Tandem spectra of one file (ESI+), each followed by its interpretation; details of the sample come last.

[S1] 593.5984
<10%: [123.042 135.119 237.110 251.127 277.147 282.284 307.146 591.394 593.602 [C38H77N2O2+ (precursor)]]
>10%: [309.325 310.312 [C20H40NO+] 311.315 327.339 328.342]
-> Ion formula probably C38H77N2O2+. The call may need more than this one scan. Confidence 0.76. Elutes at 10.2 min.
Chance of each structure for C38H76N2O2 [M+H]+: CCCCCCCCCCCCCCCCCC(=O)NCCNC(=O)CCCCCCCCCCCCCCCCC (0.47); none of these (0.53)

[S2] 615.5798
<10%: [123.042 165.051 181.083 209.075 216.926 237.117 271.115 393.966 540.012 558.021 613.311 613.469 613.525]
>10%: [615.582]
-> Composition C38H76N2NaO2+; not identified further. Another ion of the same compound would help confirm this. Elutes at 10.2 min.

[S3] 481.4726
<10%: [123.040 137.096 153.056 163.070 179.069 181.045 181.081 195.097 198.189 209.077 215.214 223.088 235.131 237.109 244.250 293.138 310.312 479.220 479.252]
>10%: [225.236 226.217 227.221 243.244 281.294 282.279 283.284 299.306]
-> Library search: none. Candidate ion formulas, none certain: C30H61N2O2+, score 0.18. Elutes at 10.6 min.

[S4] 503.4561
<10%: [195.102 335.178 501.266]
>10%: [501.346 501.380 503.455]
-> Composition C30H60N2NaO2+; not identified further. Another ion of the same compound would help confirm this. Elutes at 10.6 min.

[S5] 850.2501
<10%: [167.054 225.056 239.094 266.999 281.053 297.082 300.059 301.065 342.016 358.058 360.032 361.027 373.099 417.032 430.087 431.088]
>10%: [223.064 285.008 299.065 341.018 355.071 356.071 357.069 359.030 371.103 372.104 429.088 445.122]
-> Likely siloxane background ion. Confidence 0.95. Elutes at 11.1 min.

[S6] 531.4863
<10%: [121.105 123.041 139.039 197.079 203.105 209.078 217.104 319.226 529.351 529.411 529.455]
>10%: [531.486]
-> Composition C32H64N2NaO2+; not identified further. Another ion of the same compound would help confirm this. Elutes at 11.3 min.

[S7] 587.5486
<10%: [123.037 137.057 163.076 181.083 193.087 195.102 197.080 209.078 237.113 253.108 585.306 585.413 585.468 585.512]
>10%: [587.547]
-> Composition C36H72N2NaO2+; not identified further. Another ion of the same compound would help confirm this. Elutes at 11.5 min.

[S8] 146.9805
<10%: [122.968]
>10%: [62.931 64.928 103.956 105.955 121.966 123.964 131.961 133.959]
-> Likely inorganic or metal-containing ion. Confidence 0.80. Elutes at 11.8 min.

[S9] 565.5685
<10%: [137.057 179.067 181.083 207.104 209.078 237.107 251.130 267.122 267.263 279.155 328.338 405.218 562.400 563.263 563.322 565.564 [C36H73N2O2+ (precursor)]]
>10%: [123.041 281.294 [C18H37N2+] 282.279 [C18H36NO+] 283.283 284.289 299.307 [C18H39N2O+] 300.308 309.326 [C20H41N2+] 310.312 [C20H40NO+] 311.314 327.339 563.372]
-> Tentatively N-[2-(hexadecanoylamino)ethyl]octadecanamide, CCCCCCCCCCCCCCCCCC(=O)NCCNC(=O)CCCCCCCCCCCCCCC or a related isomer (C36H72N2O2, [M+H]+). This scan alone may not settle the call. Confidence 0.69. Elutes at 12.5 min.
Chance of each structure for C36H72N2O2 [M+H]+: N-[2-(hexadecanoylamino)ethyl]octadecanamide, CCCCCCCCCCCCCCCCCC(=O)NCCNC(=O)CCCCCCCCCCCCCCC (0.69); none of these (0.31)

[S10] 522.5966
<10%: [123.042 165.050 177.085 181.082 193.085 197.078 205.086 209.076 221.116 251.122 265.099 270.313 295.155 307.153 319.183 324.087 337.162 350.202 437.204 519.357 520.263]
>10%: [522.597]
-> Ion formula probably C36H76N+. This scan alone may not settle the call. Elutes at 12.8 min.

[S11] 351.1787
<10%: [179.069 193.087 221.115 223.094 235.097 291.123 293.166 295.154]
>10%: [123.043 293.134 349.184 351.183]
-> Ion formula probably C17H28NaO6+. The call may need more than this one scan. Some main peaks are unassigned, so the spectrum may be mixed. Elutes at 13.0 min.

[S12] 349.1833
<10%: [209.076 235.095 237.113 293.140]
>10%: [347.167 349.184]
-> Ion formula probably C14H30NaO8+. Elutes at 13.1 min.

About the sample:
Mass spectrometer: maXis
Sample metadata: blank or medium control
Material: food
Extract: ethanol
Method: C18 RP-UPLC, Bruker maXis Impact QTOF
Dataset: ONR - Human Diet - QTOF
Keywords: food
